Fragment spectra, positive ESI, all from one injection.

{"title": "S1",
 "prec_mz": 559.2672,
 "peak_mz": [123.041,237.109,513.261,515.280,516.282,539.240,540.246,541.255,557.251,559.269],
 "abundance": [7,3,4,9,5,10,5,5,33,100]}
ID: Ion formula probably C33H36N4NaO3+. This scan alone may not settle the call. Elutes at 8.4 min.

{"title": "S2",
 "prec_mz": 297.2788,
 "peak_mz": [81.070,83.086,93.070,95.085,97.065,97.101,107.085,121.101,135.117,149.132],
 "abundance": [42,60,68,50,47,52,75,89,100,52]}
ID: Likely formula C19H36O2 ([M+H]+, ion C19H37O2+). Likely class: Fatty Acyls. Elutes at 7.9 min.
Fragment ions: 149.132: C11H17+; 135.117: C10H15+; 121.101: C9H13+; 107.085: C8H11+; 97.101: C7H13+; 97.065: C6H9O+; 95.085: C7H11+; 93.070: C7H9+; 83.086: C6H11+; 81.070: C6H9+

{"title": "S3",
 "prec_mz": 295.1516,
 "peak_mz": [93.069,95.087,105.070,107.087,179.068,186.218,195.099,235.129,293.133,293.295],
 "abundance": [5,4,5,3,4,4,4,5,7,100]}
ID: Ion formula probably C14H24NaO5+. This spectrum alone may not be enough to confirm it. Some main peaks are unassigned, so the spectrum may be mixed. Elutes at 6.8 min.

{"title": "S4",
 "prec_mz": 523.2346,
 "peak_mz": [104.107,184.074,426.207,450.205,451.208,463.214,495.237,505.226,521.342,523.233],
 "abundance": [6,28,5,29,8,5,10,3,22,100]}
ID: Precursor loses H2O to 505.226, C2H4O2 to 463.214. By mass alone: 104.107 C5H14NO+. Formula: undetermined. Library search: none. Elutes at 7.2 min.

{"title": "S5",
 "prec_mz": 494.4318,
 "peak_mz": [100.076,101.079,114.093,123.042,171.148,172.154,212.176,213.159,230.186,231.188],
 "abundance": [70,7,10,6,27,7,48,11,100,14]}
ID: By mass alone: 100.076 C5H10NO+. Tentative formulas, best first: C29H56N3O3+ (score 0.19, explains 46%). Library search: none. Elutes at 7.4 min.

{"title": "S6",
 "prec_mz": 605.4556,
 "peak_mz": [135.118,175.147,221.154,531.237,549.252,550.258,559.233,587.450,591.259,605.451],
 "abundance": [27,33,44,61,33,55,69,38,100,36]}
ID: Formula: undetermined. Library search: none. Elutes at 7.9 min.

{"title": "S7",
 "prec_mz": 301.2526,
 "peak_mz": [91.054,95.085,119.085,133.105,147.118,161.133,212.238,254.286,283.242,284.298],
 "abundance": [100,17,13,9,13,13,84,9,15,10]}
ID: Ion formula C21H33O+; adduct and structure open. Likely class: Steroids and steroid derivatives. This scan alone may not settle the call. Elutes at 6.4 min.
Fragment ions: 283.242: C21H31+ (loss of H2O); 161.133: C12H17+; 119.085: C9H11+; 95.085: C7H11+; 91.054: C7H7+

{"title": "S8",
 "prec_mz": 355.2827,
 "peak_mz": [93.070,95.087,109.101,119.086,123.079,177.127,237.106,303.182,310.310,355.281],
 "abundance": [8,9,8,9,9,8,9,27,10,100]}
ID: By mass alone: 119.086 C9H11+, 109.101 C8H13+, 93.070 C7H9+. Formula: undetermined. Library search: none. Elutes at 7.5 min.

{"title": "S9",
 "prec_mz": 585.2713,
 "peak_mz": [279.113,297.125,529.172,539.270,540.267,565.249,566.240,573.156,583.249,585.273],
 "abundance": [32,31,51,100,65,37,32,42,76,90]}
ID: Ion formula probably C33H37N4O6+. Elutes at 6.1 min.

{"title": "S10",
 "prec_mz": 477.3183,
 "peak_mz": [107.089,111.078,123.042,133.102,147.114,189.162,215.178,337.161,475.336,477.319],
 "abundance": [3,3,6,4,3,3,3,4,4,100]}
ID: Ion formula probably C26H46NaO6+. Elutes at 7.3 min.
Fragment ions: 477.319: C26H46NaO6+ (precursor); 337.161: C16H26NaO6+; 133.102: C10H13+; 111.078: C5H12NaO+

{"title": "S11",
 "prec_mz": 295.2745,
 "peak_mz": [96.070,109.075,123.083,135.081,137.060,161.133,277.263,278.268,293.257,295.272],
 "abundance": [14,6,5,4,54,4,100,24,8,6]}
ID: Ion formula probably C18H35N2O+. Elutes at 5.9 min.
Fragment ions: 295.272: C18H35N2O+ (precursor); 277.263: C18H33N2+ (loss of H2O)

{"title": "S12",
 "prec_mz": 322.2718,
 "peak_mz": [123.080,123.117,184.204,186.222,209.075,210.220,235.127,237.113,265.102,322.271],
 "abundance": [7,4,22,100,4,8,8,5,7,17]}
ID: [M+Na]+ of C18H37NO2; probably Palmitoylethanolamide, CCCCCCCCCCCCCCCC(=O)NCCO or a near isomer. Likely class: Organonitrogen compounds. Another ion of the same compound would help confirm this. Elutes at 7.4 min.
Fragment ions: 322.271: C18H37NNaO2+ (precursor); 186.222: C12H28N+; 123.117: C9H15+; 123.080: C8H11O+

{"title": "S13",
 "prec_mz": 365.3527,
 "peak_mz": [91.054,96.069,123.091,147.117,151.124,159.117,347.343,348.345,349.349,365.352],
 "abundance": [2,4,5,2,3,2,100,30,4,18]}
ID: Likely formula C23H44N2O ([M+H]+, ion C23H45N2O+). Elutes at 7.1 min.
Fragment ions: 365.352: C23H45N2O+ (precursor); 347.343: C23H43N2+ (loss of H2O); 123.091: C7H11N2+

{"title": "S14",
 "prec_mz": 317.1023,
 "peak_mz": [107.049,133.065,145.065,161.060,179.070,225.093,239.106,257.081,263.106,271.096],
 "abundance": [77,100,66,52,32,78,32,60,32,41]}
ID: Likely formula C17H16O6 ([M+H]+, ion C17H17O6+). Elutes at 3.6 min.
Fragment ions: 271.096: C16H15O4+ (loss of CH2O2); 257.081: C15H13O4+ (loss of C2H4O2); 239.106: C16H15O2+ (loss of CH2O4); 179.070: C10H11O3+; 161.060: C10H9O2+; 145.065: C10H9O+; 133.065: C9H9O+; 107.049: C7H7O+

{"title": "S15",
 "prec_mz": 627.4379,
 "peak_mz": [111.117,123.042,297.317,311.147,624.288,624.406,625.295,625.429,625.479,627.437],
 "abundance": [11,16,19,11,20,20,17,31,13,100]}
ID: By mass alone: 111.117 C8H15+. Formula: undetermined. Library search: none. Elutes at 8.3 min.

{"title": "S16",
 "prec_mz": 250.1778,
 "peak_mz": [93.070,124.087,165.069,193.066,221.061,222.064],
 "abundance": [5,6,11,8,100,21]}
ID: Formula: undetermined. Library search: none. Elutes at 5.0 min.

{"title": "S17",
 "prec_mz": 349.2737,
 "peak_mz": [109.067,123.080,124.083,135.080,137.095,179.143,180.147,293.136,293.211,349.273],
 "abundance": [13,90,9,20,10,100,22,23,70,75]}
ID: Precursor loses C4H8 to 293.211. Tentative formulas, best first: C22H37O3+ (score 0.79, explains 44%). Under C22H37O3+: main product ions: 293.211 C18H29O3+, 179.143 C12H19O+, 135.080 C9H11O+, 123.080 C8H11O+. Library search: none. Elutes at 7.1 min.

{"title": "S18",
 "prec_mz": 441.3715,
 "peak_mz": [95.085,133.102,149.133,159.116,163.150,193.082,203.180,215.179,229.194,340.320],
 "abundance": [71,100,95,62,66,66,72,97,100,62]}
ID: Ion formula C30H49O2+; adduct and structure open. This scan alone may not settle the call. Elutes at 7.3 min.

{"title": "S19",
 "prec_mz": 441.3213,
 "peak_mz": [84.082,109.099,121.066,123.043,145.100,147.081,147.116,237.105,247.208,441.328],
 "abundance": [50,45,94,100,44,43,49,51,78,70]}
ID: By mass alone: 121.066 C8H9O+. Formula: undetermined. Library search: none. Elutes at 7.1 min.

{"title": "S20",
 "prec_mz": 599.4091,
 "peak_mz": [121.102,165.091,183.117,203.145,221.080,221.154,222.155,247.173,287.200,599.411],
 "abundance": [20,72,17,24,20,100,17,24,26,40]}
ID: Ion formula probably C40H55O4+. Likely class: Prenol lipids. Elutes at 6.9 min.
Fragment ions: 599.411: C40H55O4+ (precursor); 287.200: C19H27O2+; 221.154: C14H21O2+; 221.080: C12H13O4+; 183.117: C14H15+; 165.091: C10H13O2+; 121.102: C9H13+

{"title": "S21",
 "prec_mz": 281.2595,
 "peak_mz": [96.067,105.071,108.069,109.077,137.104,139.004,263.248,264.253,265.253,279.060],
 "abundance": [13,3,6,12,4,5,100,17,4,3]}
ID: Ion formula probably C17H33N2O+. Elutes at 5.6 min.
Fragment ions: 263.248: C17H31N2+ (loss of H2O); 109.077: C6H9N2+

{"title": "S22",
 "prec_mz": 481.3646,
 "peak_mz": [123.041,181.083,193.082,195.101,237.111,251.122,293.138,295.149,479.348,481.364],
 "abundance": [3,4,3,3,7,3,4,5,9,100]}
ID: Formula: undetermined. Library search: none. Elutes at 8.4 min.

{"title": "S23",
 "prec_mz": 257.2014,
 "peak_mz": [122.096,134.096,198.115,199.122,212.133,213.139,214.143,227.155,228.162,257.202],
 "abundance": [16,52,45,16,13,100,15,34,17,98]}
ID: [M+H]+ of C17H24N2; a weak lead is CCC1=C(C)C(=Cc2[nH]c(C)c(CC)c2C)N=C1C or something close to it. Elutes at 5.1 min.
Chance of each structure for C17H24N2 [M+H]+: 31% CCC1=C(C)C(=Cc2[nH]c(C)c(CC)c2C)N=C1C; 14% CCC1=C(C)C(C)=NC1=Cc1[nH]c(C)c(CC)c1C; 6% CCC1=C(CC)C(=Cc2[nH]cc(CC)c2CC)N=C1; 4% CCC1=C(C)C(C)=NC1=Cc1[nH]c(C)c(C)c1CC; 45% none of these
Fragment ions: 257.202: C17H25N2+ (precursor); 228.162: C15H20N2+•; 227.155: C15H19N2+ (loss of C2H6); 213.139: C14H17N2+ (loss of C3H8); 199.122: C13H15N2+ (loss of C4H10); 134.096: C9H12N+; 122.096: C8H12N+

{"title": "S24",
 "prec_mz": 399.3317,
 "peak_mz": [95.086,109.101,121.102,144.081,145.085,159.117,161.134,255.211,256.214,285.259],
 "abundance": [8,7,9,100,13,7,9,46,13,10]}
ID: By mass alone: 159.117 C12H15+, 144.081 C10H10N+, 121.102 C9H13+, 109.101 C8H13+, 95.086 C7H11+. Formula: undetermined. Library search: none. Elutes at 8.5 min.

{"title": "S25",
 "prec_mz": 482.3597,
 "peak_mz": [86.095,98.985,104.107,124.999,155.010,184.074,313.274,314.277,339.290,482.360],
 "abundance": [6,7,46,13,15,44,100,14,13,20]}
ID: A weak lead: PC O-16:0, C24H52NO6P, [M+H]+. Elutes at 6.7 min.
Fragment ions: 482.360: C24H53NO6P+ (precursor); 339.290: C21H39O3+; 313.274: C19H37O3+; 184.074: C5H15NO4P+; 155.010: C3H8O5P+; 104.107: C5H14NO+; 98.985: H4O4P+

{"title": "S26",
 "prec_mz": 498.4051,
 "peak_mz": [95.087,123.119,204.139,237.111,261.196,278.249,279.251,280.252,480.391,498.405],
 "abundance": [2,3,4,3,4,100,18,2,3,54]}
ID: Tentative formulas, best first: C31H52N3O2+ (score 0.44, explains 47%). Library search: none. Elutes at 6.0 min.

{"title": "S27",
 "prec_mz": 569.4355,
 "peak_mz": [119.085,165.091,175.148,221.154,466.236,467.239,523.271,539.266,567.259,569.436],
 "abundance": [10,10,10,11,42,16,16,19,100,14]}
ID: Ion formula C40H57O2+; adduct and structure open. Some main peaks are unassigned, so the spectrum may be mixed. Elutes at 8.3 min.

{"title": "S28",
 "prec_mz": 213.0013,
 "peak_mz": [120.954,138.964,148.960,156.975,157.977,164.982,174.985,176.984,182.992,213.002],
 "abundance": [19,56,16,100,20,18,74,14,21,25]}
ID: Reads as inorganic or metal-containing ion. Elutes at 0.3 min.

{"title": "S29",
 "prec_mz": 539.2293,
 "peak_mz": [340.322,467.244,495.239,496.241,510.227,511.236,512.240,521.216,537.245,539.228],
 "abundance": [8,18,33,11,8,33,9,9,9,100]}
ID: Precursor loses CO to 511.236, CO2 to 495.239. Formula: undetermined. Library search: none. Elutes at 7.4 min.

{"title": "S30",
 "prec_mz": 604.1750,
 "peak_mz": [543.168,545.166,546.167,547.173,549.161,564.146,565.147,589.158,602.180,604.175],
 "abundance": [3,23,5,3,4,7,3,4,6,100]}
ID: Ion formula probably C29H24F6N5O3+. This scan alone may not settle the call. Elutes at 5.0 min.

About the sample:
Species: Ceratotherium simum simum
Mass spectrometer: maXis
Preparation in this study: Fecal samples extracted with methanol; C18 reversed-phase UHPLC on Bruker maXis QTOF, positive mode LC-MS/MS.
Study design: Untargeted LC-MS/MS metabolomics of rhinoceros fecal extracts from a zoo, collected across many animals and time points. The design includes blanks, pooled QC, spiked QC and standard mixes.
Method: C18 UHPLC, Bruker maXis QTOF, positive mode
Extract: methanol
Material: feces
Study: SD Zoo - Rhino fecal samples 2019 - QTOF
